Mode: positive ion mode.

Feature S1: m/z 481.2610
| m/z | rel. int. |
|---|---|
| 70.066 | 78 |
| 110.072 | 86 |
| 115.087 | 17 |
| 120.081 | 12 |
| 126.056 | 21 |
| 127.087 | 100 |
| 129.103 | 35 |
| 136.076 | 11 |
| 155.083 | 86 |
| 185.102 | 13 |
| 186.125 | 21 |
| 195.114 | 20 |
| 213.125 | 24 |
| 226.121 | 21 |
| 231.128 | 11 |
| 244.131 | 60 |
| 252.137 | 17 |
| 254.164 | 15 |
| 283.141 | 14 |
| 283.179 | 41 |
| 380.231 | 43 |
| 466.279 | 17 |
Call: Small ions: 115.087 C5H11N2O+, 70.066 C4H8N+. Commonly read as 70.066 (proline immonium), though other structures fit. No formula scored well. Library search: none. Observed at 2.6 min.

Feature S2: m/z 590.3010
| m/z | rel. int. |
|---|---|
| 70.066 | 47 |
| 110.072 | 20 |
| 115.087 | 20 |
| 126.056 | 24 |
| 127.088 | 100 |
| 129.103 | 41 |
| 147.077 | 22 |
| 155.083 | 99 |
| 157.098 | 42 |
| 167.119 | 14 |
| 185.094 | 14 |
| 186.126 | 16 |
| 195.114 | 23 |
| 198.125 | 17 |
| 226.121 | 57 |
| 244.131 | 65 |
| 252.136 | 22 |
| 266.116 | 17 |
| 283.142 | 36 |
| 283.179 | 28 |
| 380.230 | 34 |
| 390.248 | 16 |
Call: Small ions: 115.087 C5H11N2O+, 70.066 C4H8N+. Commonly read as 70.066 (proline immonium), though other structures fit. No formula scored well. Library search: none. Observed at 2.6 min.

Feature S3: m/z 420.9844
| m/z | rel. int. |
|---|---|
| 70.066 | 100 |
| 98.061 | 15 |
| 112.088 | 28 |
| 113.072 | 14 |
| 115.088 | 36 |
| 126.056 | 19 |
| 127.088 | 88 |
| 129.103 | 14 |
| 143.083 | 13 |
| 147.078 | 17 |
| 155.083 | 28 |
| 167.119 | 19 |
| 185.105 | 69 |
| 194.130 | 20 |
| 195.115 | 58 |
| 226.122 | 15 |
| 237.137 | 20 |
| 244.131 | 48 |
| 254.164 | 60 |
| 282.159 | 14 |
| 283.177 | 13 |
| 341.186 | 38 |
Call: Small ions: 115.088 C5H11N2O+, 113.072 C5H9N2O+, 70.066 C4H8N+. Commonly read as 70.066 (proline immonium), though other structures fit. No formula scored well. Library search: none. Observed at 2.5 min.

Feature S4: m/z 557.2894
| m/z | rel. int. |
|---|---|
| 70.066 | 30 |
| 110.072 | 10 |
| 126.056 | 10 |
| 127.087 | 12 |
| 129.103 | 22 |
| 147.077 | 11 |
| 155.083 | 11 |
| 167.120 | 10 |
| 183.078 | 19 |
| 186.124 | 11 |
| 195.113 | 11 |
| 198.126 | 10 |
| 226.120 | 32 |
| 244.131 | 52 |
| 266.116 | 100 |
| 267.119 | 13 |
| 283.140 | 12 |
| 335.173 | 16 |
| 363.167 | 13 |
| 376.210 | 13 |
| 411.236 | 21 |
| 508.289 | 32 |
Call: Losses from the precursor: C6H10O4 to 411.236. Small ions: 70.066 C4H8N+. Commonly read as 70.066 (proline immonium), though other structures fit. No formula scored well. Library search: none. Observed at 2.7 min.

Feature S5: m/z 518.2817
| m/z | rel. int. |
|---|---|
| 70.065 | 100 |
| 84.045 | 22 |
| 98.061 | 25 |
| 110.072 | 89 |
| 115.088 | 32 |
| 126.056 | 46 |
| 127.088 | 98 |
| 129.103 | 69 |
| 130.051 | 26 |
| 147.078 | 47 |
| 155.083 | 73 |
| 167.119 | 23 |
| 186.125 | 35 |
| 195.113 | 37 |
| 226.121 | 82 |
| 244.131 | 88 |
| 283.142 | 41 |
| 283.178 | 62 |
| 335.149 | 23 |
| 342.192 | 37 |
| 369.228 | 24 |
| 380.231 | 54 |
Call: Small ions: 115.088 C5H11N2O+, 84.045 C4H6NO+, 70.065 C4H8N+. Commonly read as 84.045 (glutamate or glutamine fragment), 70.065 (proline immonium), though other structures fit. No formula scored well. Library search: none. Observed at 2.6 min.

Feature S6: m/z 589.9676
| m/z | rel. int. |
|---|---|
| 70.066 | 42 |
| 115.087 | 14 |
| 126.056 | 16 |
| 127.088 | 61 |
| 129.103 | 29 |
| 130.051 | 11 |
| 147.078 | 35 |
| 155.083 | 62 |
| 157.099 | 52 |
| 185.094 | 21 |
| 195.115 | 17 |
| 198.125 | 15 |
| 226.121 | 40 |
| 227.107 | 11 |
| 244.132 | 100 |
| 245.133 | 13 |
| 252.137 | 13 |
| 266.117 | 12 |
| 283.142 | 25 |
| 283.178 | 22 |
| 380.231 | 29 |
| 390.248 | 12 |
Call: Small ions: 115.087 C5H11N2O+, 70.066 C4H8N+. Commonly read as 70.066 (proline immonium), though other structures fit. No formula scored well. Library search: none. Observed at 2.6 min.

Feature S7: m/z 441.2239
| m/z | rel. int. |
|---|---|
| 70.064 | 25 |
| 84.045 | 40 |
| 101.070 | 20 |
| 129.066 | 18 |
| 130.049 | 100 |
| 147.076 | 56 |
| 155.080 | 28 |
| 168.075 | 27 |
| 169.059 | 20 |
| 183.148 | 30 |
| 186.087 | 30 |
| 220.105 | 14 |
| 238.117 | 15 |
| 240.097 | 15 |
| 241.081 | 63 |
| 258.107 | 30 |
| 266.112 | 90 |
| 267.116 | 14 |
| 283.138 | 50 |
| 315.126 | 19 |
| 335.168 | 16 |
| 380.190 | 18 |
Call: Small ions: 147.076 C5H11N2O3+, 101.070 C4H9N2O+, 70.064 C4H8N+. Commonly read as 70.064 (proline immonium), though other structures fit. No formula scored well. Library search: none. Observed at 2.7 min.

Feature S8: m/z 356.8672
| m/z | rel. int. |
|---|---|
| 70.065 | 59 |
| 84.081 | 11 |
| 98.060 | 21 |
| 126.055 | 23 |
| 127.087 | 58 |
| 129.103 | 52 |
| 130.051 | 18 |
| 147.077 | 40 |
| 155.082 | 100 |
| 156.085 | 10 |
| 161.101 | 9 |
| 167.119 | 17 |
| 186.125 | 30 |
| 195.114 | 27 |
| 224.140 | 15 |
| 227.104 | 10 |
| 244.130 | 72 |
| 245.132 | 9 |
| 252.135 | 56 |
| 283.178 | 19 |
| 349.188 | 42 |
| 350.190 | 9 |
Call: Small ions: 84.081 C5H10N+, 70.065 C4H8N+. Commonly read as 70.065 (proline immonium), though other structures fit. No formula scored well. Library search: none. Observed at 2.5 min.

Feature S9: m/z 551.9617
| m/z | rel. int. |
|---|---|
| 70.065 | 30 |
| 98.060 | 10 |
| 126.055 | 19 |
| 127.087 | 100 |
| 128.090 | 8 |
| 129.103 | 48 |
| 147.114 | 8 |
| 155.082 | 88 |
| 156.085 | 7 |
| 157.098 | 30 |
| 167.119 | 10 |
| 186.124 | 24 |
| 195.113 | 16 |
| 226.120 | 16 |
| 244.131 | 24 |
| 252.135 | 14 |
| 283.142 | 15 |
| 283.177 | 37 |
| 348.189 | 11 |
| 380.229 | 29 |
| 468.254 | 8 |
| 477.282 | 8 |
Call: Small ions: 70.065 C4H8N+. Commonly read as 70.065 (proline immonium), though other structures fit. No formula scored well. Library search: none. Observed at 2.5 min.

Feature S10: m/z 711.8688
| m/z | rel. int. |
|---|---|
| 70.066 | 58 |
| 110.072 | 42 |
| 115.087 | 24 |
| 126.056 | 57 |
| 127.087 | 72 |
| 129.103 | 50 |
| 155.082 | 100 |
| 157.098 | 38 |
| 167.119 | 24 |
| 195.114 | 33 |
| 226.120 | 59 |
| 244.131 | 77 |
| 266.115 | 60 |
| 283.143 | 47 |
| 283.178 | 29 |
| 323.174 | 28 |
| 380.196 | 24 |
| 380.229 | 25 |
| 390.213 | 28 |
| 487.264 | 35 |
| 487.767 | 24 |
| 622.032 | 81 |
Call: Small ions: 115.087 C5H11N2O+, 70.066 C4H8N+. Commonly read as 70.066 (proline immonium), though other structures fit. No formula scored well. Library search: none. Observed at 2.7 min.

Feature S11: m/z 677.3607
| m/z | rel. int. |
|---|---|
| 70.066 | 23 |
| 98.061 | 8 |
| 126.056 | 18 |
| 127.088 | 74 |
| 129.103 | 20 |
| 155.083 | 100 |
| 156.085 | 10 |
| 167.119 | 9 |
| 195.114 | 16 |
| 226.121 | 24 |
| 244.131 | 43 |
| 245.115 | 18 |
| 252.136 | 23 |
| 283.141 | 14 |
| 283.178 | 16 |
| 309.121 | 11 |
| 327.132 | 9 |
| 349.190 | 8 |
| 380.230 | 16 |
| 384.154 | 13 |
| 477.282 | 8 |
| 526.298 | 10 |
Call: Small ions: 70.066 C4H8N+. Commonly read as 70.066 (proline immonium), though other structures fit. No formula scored well. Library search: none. Observed at 2.6 min.

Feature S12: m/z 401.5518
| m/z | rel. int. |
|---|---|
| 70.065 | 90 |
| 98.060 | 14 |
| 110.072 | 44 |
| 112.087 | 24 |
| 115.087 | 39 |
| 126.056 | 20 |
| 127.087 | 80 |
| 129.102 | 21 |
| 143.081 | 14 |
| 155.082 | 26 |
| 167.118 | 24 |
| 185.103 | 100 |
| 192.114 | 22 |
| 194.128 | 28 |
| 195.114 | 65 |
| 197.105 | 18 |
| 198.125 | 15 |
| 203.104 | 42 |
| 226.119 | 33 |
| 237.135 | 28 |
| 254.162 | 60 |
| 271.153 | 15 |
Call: Small ions: 115.087 C5H11N2O+, 70.065 C4H8N+. Commonly read as 70.065 (proline immonium), though other structures fit. No formula scored well. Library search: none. Observed at 2.5 min.

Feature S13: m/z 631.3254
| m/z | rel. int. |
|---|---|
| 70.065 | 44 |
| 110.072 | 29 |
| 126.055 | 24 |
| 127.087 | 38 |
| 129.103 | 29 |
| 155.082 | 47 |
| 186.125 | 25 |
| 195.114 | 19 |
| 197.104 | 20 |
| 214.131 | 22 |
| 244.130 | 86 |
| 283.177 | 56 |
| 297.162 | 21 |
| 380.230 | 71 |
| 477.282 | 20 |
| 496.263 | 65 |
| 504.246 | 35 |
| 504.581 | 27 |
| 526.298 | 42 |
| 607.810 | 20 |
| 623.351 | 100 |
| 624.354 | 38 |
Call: Small ions: 70.065 C4H8N+. Commonly read as 70.065 (proline immonium), though other structures fit. No formula scored well. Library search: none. Observed at 2.6 min.

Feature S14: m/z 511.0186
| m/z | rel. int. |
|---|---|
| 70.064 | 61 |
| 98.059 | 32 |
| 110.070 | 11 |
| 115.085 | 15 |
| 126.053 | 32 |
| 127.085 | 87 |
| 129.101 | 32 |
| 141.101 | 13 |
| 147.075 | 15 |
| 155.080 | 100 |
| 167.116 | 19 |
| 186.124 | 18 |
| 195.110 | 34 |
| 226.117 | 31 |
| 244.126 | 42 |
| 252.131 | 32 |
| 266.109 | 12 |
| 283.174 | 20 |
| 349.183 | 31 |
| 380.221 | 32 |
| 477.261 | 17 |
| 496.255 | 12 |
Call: Small ions: 147.075 C5H11N2O3+, 70.064 C4H8N+. Commonly read as 70.064 (proline immonium), though other structures fit. No formula scored well. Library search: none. Observed at 2.7 min.

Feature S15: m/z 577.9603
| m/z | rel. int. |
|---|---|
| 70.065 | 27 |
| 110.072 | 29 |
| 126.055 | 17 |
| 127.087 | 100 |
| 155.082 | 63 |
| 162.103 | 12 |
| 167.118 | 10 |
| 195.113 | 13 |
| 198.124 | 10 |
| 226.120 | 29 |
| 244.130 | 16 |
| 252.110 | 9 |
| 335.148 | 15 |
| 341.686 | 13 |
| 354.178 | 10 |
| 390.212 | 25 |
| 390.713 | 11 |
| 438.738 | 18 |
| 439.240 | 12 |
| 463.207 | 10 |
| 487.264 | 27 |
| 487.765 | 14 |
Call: Small ions: 70.065 C4H8N+. Commonly read as 70.065 (proline immonium), though other structures fit. No formula scored well. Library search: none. Observed at 2.5 min.

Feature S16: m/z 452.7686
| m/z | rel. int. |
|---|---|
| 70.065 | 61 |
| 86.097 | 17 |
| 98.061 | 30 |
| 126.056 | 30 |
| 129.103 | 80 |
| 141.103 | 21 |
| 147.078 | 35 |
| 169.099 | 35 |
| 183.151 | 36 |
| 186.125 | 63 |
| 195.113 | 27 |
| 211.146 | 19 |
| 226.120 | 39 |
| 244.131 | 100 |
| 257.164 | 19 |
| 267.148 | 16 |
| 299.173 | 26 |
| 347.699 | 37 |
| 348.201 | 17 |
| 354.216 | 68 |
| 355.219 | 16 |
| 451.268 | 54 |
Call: Small ions: 86.097 C5H12N+, 70.065 C4H8N+. Commonly read as 86.097 (leucine or isoleucine immonium), 70.065 (proline immonium), though other structures fit. No formula scored well. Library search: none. Observed at 2.6 min.

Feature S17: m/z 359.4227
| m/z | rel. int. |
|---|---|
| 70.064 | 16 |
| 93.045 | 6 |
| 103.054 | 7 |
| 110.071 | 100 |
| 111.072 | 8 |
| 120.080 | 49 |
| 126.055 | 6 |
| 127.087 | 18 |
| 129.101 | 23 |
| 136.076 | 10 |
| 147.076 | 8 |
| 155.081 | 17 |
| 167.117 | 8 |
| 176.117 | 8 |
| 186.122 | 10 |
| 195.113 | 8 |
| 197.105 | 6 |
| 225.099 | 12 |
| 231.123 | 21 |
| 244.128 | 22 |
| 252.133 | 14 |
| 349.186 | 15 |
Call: Small ions: 147.076 C5H11N2O3+, 70.064 C4H8N+. Commonly read as 70.064 (proline immonium), though other structures fit. No formula scored well. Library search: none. Observed at 2.7 min.

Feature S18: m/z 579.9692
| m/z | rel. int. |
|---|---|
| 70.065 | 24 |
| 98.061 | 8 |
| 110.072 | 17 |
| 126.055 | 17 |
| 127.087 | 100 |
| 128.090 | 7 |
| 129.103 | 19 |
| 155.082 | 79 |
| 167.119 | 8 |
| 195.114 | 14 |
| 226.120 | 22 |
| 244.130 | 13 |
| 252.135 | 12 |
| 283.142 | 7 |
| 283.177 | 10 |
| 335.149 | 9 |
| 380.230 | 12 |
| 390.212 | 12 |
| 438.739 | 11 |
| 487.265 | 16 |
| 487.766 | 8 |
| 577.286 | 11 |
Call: Small ions: 70.065 C4H8N+. Commonly read as 70.065 (proline immonium), though other structures fit. No formula scored well. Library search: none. Observed at 2.5 min.

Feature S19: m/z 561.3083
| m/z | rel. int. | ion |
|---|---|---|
| 70.066 | 23 | C4H8N+ |
| 126.056 | 19 | C6H8NO2+ |
| 127.088 | 61 | C6H11N2O+ |
| 129.104 | 12 | C6H13N2O+ |
| 147.078 | 10 | C5H11N2O3+ |
| 155.083 | 100 |  |
| 156.086 | 9 |  |
| 167.119 | 11 | C9H15N2O+ |
| 195.115 | 29 | C10H15N2O2+ |
| 213.125 | 49 | C10H17N2O3+ |
| 226.121 | 14 |  |
| 244.132 | 42 |  |
| 252.136 | 41 | C12H18N3O3+ |
| 283.180 | 12 |  |
| 310.179 | 56 |  |
| 311.181 | 12 |  |
| 341.185 | 15 |  |
| 349.190 | 32 |  |
| 380.233 | 15 |  |
| 407.231 | 64 |  |
| 408.236 | 27 |  |
| 561.308 | 60 | C27H41N6O7+ precursor |
Call: [M+H]+ of C27H40N6O7; a weak lead is NCC(=O)N1CCCC1C(=O)N1CCCC1C(=O)N1CCCC1C(=O)N1CCCC1C(=O)N1CCCC1C(=O)O or something close to it. Class: Polypeptides. Observed at 2.5 min.
Chance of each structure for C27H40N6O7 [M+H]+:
NCC(=O)N1CCCC1C(=O)N1CCCC1C(=O)N1CCCC1C(=O)N1CCCC1C(=O)N1CCCC1C(=O)O: 0.69
none of these: 0.31

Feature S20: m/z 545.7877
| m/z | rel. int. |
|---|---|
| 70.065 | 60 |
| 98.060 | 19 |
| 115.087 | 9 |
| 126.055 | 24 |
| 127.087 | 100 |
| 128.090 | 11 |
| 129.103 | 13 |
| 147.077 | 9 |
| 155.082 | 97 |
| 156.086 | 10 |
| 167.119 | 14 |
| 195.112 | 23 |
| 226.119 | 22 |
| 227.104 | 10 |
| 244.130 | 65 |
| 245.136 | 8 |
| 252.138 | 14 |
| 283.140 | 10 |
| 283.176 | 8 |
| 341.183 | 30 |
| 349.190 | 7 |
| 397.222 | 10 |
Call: Small ions: 115.087 C5H11N2O+, 70.065 C4H8N+. Commonly read as 70.065 (proline immonium), though other structures fit. No formula scored well. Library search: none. Observed at 2.6 min.

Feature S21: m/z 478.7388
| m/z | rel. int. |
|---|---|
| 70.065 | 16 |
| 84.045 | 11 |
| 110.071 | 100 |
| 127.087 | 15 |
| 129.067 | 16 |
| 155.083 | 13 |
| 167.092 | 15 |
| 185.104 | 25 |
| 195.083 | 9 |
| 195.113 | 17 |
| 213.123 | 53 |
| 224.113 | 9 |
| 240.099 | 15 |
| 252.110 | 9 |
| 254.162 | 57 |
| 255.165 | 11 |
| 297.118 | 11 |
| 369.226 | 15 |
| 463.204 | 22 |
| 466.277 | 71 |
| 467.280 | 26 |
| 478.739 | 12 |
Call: Small ions: 70.065 C4H8N+. Commonly read as 70.065 (proline immonium), though other structures fit. No formula scored well. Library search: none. Observed at 2.5 min.

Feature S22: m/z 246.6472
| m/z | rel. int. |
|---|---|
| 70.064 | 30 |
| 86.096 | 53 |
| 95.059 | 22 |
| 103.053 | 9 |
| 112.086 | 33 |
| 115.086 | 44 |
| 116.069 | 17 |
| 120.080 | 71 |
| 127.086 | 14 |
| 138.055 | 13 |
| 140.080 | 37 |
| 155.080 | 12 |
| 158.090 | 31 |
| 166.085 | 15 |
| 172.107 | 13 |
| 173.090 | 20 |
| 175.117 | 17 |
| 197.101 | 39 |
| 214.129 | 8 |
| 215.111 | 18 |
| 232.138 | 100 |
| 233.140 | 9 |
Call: No formula scored well. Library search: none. Observed at 2.7 min.

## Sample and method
Source: Homo sapiens
MS platform: maXis
Preparation in this study: Saliva extracted with standard methanol extraction; C18 reversed-phase UHPLC, Bruker maXis Impact, positive mode LC-MS/MS, 12 min gradient.
Sample: material: saliva; method: Vials; extract: methanol; time: time point 1
Dataset: SEED - Saliva Metabolomics
Tags: SEED, Saliva
Repository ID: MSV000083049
